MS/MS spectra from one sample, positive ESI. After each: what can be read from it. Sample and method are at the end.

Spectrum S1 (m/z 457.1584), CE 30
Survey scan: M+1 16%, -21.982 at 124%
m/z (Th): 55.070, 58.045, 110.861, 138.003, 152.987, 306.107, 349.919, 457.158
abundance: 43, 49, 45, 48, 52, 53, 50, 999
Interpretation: The ion is C21H26N2NaO8+. Another ion of the same compound would help confirm this. Retention 14.0 min.

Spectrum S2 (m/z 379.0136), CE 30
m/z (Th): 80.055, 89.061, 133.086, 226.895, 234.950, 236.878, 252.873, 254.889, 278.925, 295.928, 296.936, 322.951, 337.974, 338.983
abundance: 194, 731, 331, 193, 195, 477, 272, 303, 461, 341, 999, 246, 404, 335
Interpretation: Reads as inorganic or metal-containing ion. (p = 0.80). Retention 14.1 min.

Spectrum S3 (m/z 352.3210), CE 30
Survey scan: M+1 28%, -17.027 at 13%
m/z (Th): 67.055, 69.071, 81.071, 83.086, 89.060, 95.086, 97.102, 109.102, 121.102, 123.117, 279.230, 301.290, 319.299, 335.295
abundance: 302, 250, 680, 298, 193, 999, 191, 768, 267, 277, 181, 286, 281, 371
assignment: C5H7+, C5H9+, C6H9+, C6H11+, -, C7H11+, C7H13+, C8H13+, C9H13+, C9H15+, -, -, -, C22H39O2+ (loss of NH3)
Interpretation: Ion C22H42NO2+, likely [M+NH4]+ of C22H38O2; structure open. (p = 0.85). Retention 14.1 min.

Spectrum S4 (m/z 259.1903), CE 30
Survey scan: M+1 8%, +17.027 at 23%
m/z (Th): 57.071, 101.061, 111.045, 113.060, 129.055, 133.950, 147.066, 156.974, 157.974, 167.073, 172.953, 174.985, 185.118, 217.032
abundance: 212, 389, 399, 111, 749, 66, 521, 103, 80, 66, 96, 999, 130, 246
assignment: C4H9+, C5H9O2+ (loss of C9H18O2), C6H7O2+ (loss of C8H20O2), C6H9O2+ (loss of C8H18O2), C6H9O3+ (loss of C8H18O), -, C6H11O4+ (loss of C8H16), -, -, -, -, -, C10H17O3+ (loss of C4H10O), -
Interpretation: Tentatively dibutyladipate, CCCCOC(=O)CCCCC(=O)OCCCC (C14H26O4, [M+H]+). (p = 0.53). Retention 14.1 min.
Structure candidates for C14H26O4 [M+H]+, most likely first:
- 53% dibutyladipate, CCCCOC(=O)CCCCC(=O)OCCCC
- 19% Diisobutyl adipate, CC(C)COC(=O)CCCCC(=O)OCC(C)C
- 28% not listed

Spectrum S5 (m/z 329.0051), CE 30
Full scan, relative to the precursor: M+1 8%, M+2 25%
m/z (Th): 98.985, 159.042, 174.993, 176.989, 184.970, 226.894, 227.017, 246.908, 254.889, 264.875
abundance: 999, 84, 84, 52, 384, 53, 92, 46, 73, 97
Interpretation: Reads as inorganic or metal-containing ion. A better scan would help confirm this. (p = 0.78). Retention 14.2 min.

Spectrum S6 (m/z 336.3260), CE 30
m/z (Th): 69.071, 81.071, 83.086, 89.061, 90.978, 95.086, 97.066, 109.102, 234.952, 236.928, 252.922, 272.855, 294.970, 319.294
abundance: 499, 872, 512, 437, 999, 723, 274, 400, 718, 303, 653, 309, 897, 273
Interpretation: Tentative composition C22H42NO+. Some main peaks are unassigned, so the spectrum may be mixed. The spectrum may be mixed. Retention 13.9 min.

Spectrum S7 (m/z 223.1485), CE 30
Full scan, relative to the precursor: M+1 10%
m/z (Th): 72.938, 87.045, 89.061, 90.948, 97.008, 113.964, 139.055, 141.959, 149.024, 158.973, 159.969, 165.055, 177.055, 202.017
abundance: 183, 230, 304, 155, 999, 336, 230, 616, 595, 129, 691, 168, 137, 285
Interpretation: No confident formula. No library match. Retention 13.8 min.

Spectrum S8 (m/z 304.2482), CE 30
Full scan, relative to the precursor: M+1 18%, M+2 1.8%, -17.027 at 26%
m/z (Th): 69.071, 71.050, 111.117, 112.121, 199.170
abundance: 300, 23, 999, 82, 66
assignment: C5H9+, -, C8H15+ (loss of C8H19NO4), -, C12H23O2+ (loss of C4H11NO2)
Interpretation: Likely 2,2,4-Trimethyl-1,3-pentadienol diisobutyrate, CC(C)C(=O)OCC(C)(C)C(OC(=O)C(C)C)C(C)C (C16H30O4, [M+NH4]+). (p = 0.87). Retention 13.9 min.
Structure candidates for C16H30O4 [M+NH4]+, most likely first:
- 87% 2,2,4-Trimethyl-1,3-pentadienol diisobutyrate, CC(C)C(=O)OCC(C)(C)C(OC(=O)C(C)C)C(C)C
- 4% (3-butanoyloxy-2,2,4-trimethylpentyl) butanoate, CCCC(=O)OCC(C)(C)C(OC(=O)CCC)C(C)C
- 9% not listed

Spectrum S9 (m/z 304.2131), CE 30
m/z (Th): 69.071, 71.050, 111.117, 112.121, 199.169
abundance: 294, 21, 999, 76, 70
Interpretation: No confident formula. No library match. The spectrum may be mixed. Retention 14.0 min.

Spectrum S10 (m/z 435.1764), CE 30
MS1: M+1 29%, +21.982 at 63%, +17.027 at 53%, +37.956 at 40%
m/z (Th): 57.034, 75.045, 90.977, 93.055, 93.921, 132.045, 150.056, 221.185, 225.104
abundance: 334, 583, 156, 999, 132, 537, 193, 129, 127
assignment: C3H5O+, C3H7O2+, -, C3H9O3+, -, C8H6NO+, C8H8NO2+, -, -
Interpretation: Tentative composition C21H27N2O8+. (p = 0.63). Retention 14.2 min.
Structure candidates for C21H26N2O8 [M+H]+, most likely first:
- 18% O=C(Nc1ccc(Cc2ccc(NC(=O)OCC(O)CO)cc2)cc1)OCC(O)CO (in silico)
- 82% not listed

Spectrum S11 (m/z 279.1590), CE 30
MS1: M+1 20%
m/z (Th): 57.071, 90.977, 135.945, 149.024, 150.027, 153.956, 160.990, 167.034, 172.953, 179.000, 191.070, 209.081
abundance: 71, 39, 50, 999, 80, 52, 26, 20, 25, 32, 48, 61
assignment: C4H9+, -, -, C8H5O3+ (loss of C8H18O), -, -, -, -, -, -, C11H11O3+ (loss of C5H12O), C11H13O4+ (loss of C5H10)
Interpretation: Ion C16H23O4+, likely [M+H]+ of C16H22O4; structure open. Likely class: Benzene and substituted derivatives. A better scan would help confirm this. (p = 0.93). Retention 14.0 min.
Structure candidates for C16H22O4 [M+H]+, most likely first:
- 30% Dibutyl phthalate, CCCCOC(=O)c1ccccc1C(=O)OCCCC
- 8% Diisobutyl phthalate, CC(C)COC(=O)c1ccccc1C(=O)OCC(C)C
- 62% not listed

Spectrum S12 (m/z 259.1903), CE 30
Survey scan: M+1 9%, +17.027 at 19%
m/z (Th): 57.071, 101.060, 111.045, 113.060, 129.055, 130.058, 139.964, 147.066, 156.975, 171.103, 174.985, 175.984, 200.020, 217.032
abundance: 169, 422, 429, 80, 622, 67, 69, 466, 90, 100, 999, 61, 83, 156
assignment: C4H9+, C5H9O2+ (loss of C9H18O2), C6H7O2+ (loss of C8H20O2), C6H9O2+ (loss of C8H18O2), C6H9O3+ (loss of C8H18O), -, -, C6H11O4+ (loss of C8H16), -, C9H15O3+ (loss of C5H12O), -, -, -, -
Interpretation: Tentatively dibutyladipate, CCCCOC(=O)CCCCC(=O)OCCCC (C14H26O4, [M+H]+). (p = 0.54). Retention 13.9 min.
Structure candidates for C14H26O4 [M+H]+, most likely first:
- 54% dibutyladipate, CCCCOC(=O)CCCCC(=O)OCCCC
- 19% Diisobutyl adipate, CC(C)COC(=O)CCCCC(=O)OCC(C)C
- 27% not listed

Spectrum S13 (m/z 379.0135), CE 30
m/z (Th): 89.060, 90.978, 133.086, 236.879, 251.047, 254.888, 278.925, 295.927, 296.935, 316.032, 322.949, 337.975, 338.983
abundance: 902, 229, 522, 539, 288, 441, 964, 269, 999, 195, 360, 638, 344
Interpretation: Reads as inorganic or metal-containing ion. (p = 0.80). Retention 13.9 min.

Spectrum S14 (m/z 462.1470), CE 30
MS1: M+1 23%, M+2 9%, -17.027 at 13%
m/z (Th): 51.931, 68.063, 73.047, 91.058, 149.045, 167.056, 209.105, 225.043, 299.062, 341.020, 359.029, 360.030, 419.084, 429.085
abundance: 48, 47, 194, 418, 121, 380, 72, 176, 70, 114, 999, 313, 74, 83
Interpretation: Reads as siloxane background ion. (p = 0.95). Retention 13.8 min.

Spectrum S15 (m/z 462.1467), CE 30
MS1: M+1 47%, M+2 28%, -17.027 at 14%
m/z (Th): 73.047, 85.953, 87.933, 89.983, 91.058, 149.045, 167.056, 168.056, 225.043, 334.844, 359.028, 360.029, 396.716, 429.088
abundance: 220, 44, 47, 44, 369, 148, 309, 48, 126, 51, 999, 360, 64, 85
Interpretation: Reads as siloxane background ion. (p = 0.95). Retention 14.1 min.

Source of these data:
Organism listed for the study: Reticulitermes speratus
Mass spectrometer: Q Exactive
Sample metadata: sex: male; organism: Reticulitermes speratus; tissue: Primary king midgut content; isolate: PKMC_MT548
